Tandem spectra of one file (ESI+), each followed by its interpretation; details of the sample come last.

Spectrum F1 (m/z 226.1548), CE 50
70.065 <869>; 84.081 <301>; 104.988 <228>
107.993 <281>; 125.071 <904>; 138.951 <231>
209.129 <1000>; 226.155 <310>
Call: Likely formula C11H19N3O2 ([M+H]+, ion C11H20N3O2+). Likely class: Carboxylic acids and derivatives. Eluted at 17.8 min.
Assigned peaks: 70.065 = C4H8N+ (loss of C7H12N2O2); 84.081 = C5H10N+ (loss of C6H10N2O2); 125.071 = C6H9N2O+ (loss of C5H11NO); 209.129 = C11H17N2O2+ (loss of NH3); 226.155 = C11H20N3O2+ (precursor)
Chance of each structure for C11H19N3O2 [M+H]+: NCCCCC1NC(=O)C2CCCN2C1=O (30%); other (70%)

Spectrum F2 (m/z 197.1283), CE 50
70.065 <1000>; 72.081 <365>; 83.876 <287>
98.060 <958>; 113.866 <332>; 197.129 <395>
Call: Likely formula C10H16N2O2 ([M+H]+, ion C10H17N2O2+). Eluted at 17.8 min.
Assigned peaks: 70.065 = C4H8N+ (loss of C6H9NO2); 72.081 = C4H10N+ (loss of C6H7NO2); 98.060 = C5H8NO+ (loss of C5H9NO); 197.129 = C10H17N2O2+ (precursor)
Chance of each structure for C10H18N2O3 [M+H-H2O]+: Valylproline, CC(C)C(N)C(=O)N1CCCC1C(=O)O (11%); other (89%)

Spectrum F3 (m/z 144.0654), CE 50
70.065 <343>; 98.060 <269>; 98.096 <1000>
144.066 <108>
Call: Likely formula C6H9NO3 ([M+H]+, ion C6H10NO3+). The spectrum may be mixed. Eluted at 17.8 min.

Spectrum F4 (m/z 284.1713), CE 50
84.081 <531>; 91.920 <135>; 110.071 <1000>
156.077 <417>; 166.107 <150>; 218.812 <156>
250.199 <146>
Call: Tentatively lysylhistidine, NCCCCC(N)C(=O)NC(Cc1cnc[nH]1)C(=O)O or a related isomer (C12H21N5O3, [M+H]+). Eluted at 17.9 min.
Assigned peaks: 84.081 = C5H10N+; 110.071 = C5H8N3+ (loss of C7H14N2O3); 156.077 = C6H10N3O2+ (loss of C6H12N2O)
Chance of each structure for C12H21N5O3 [M+H]+: lysylhistidine, NCCCCC(N)C(=O)NC(Cc1cnc[nH]1)C(=O)O (70%); other (30%)

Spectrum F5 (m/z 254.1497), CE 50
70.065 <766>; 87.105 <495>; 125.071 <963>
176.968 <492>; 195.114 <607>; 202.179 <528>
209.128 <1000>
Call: The ion is C12H20N3O3+. Likely class: Carboxylic acids and derivatives. A better scan would help confirm this. Eluted at 17.8 min.
Assigned peaks: 70.065 = C4H8N+ (loss of C8H12N2O3); 125.071 = C6H9N2O+ (loss of C6H11NO2); 209.128 = C11H17N2O2+ (loss of CH3NO)

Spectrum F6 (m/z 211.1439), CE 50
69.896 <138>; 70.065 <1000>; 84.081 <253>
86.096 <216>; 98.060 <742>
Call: Likely formula C11H18N2O2 ([M+H]+, ion C11H19N2O2+). Likely class: Carboxylic acids and derivatives. Eluted at 17.9 min.
Assigned peaks: 70.065 = C4H8N+ (loss of C7H11NO2); 84.081 = C5H10N+ (loss of C6H9NO2); 86.096 = C5H12N+ (loss of C6H7NO2); 98.060 = C5H8NO+ (loss of C6H11NO)

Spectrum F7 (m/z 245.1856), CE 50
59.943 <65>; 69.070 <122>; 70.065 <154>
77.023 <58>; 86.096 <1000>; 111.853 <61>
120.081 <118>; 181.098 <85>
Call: Tentatively H-Leu-Ile-OH, CCC(C)C(NC(=O)C(N)CC(C)C)C(=O)O or a related isomer (C12H24N2O3, [M+H]+). Likely class: Carboxylic acids and derivatives. Eluted at 17.9 min.
Assigned peaks: 69.070 = C5H9+ (loss of C7H16N2O3); 70.065 = C4H8N+ (loss of C8H17NO3); 77.023 = C2H5O3+ (loss of C10H20N2); 86.096 = C5H12N+ (loss of C7H13NO3); 120.081 = C8H10N+ (loss of C4H15NO3)

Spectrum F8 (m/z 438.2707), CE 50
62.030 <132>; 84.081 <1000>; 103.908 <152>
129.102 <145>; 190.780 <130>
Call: Ion formula probably C21H36N5O5+. Eluted at 17.8 min.
Assigned peaks: 84.081 = C5H10N+; 129.102 = C6H13N2O+
Chance of each structure for C21H35N5O5 [M+H]+: Lysyl-tyrosyl-lysine acetate, NCCCCC(N)C(=O)NC(Cc1ccc(O)cc1)C(=O)NC(CCCCN)C(=O)O (20%); Lys-Lys-Tyr, NCCCCC(N)C(=O)NC(CCCCN)C(=O)NC(Cc1ccc(O)cc1)C(=O)O (7%); other (73%)

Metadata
Species: Escherichia coli
Instrument: Thermo Orbitrap Exploris 240
Strain: clinical isolate
Material: culture supernatant
Dose: 4x MIC
Time: 0 h
Title: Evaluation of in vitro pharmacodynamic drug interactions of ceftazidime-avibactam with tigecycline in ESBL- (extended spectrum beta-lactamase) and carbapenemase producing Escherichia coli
